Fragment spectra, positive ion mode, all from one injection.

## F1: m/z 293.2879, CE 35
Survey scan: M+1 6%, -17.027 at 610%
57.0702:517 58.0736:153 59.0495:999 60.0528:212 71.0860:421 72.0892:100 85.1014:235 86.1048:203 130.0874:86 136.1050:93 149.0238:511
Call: Likely formula C16H34O3 ([M+NH4]+, ion C16H38NO3+). The selected precursor is its M+1 isotope peak. RT 982 s.

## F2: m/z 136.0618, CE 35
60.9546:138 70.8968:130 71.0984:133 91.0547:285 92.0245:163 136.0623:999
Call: Ion formula probably C5H6N5+. The spectrum may be mixed. RT 982 s.

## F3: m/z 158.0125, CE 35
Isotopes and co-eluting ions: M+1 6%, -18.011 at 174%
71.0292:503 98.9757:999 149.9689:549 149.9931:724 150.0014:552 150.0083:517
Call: Reads as inorganic or metal-containing ion. This scan alone may not settle the call. RT 982 s.

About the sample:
Source: Vibrio cholerae
Mass spectrometer: Thermo Fusion Orbitrap
Study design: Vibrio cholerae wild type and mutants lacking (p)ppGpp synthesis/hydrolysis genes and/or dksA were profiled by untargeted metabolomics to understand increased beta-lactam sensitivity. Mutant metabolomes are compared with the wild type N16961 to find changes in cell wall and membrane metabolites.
Material: bacterial cells
Method: hilic pos
Strain: N16961 background
Sample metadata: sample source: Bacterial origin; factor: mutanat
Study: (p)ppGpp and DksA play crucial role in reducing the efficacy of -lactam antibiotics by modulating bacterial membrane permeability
